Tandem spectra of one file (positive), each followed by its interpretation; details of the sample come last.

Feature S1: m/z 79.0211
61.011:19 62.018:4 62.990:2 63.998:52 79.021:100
Losses from the precursor: H2O to 61.011. [M+H]+ of C2H6OS: Dimethyl sulfoxide, C[S+](C)[O-]. Estimated probability 0.90. RT 14.1 min.
Chance of each structure for C2H6OS [M+H]+: 0.90 Dimethyl sulfoxide, C[S+](C)[O-] | 0.10 something else

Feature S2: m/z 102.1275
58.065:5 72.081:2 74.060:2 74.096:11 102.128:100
Losses from the precursor: C2H4 to 74.096. Likely Triethylamine, CCN(CC)CC (C6H15N, [M+H]+). Likely class: Organonitrogen compounds. Estimated probability 0.77. RT 14.0 min.
Chance of each structure for C6H15N [M+H]+: 0.77 Triethylamine, CCN(CC)CC | 0.23 something else

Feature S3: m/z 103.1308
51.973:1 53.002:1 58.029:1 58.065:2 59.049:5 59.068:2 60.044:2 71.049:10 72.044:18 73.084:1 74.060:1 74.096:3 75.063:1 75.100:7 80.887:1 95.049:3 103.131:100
Losses from the precursor: C2H4 to 75.100. Ion formula C6H16N+; adduct and structure open. What was isolated is the M+1 isotope of that ion. RT 14.0 min.

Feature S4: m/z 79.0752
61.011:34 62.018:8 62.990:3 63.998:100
Ion formula probably C3H11O2+. Another ion of the same compound would help confirm this. RT 14.0 min.

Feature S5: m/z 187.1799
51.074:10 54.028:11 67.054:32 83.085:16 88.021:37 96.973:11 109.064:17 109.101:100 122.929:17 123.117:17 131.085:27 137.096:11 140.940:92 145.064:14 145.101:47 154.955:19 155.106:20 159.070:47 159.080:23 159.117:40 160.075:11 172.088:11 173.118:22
Fragments with one fitting formula: 83.085 C6H11+. RT 14.1 min.

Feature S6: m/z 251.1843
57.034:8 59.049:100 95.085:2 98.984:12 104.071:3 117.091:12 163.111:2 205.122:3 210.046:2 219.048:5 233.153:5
Tentatively Tetrapropylene glycol, CC(O)COC(C)COC(C)COC(C)CO (C12H26O5, [M+H]+). Likely class: Organooxygen compounds. Estimated probability 0.50. RT 14.1 min.
Chance of each structure for C12H26O5 [M+H]+: 0.50 Tetrapropylene glycol, CC(O)COC(C)COC(C)COC(C)CO | 0.07 CC(O)COCC(C)OC(C)COCC(C)O | 0.06 1-[2-[2-(2-hydroxypropoxy)propoxy]propoxy]propan-2-ol, CC(O)COCC(C)OCC(C)OCC(C)O | 0.04 3-[3-[3-(3-hydroxypropoxy)propoxy]propoxy]propan-1-ol, OCCCOCCCOCCCOCCCO | 0.33 something else

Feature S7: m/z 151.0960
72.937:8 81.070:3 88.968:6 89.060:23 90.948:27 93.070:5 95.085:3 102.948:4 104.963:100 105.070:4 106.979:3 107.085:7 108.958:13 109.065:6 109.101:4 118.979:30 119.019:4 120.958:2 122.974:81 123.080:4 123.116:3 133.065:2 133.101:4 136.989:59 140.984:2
Ion C6H15O4+, likely [M+H]+ of C6H14O4; structure open. Some main peaks are unassigned, so the spectrum may be mixed. RT 14.0 min.

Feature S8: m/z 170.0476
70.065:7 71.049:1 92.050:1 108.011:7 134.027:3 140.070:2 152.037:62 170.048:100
Losses from the precursor: H2O to 152.037. Tentatively 2-(2-hydroxyethylamino)ethanesulfonic acid, O=S(=O)(O)CCNCCO (C4H11NO4S, [M+H]+). Likely class: Organic sulfonic acids and derivatives. Estimated probability 0.57. RT 14.0 min.
Chance of each structure for C4H11NO4S [M+H]+: 0.57 2-(2-hydroxyethylamino)ethanesulfonic acid, O=S(=O)(O)CCNCCO | 0.43 something else

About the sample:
Mass spectrometer: Q Exactive HF
Setting: river, Luxembourg monitoring
Material: river surface water
Extract: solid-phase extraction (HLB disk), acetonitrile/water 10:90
Method: LC-HRMS Q Exactive HF, positive mode
Study: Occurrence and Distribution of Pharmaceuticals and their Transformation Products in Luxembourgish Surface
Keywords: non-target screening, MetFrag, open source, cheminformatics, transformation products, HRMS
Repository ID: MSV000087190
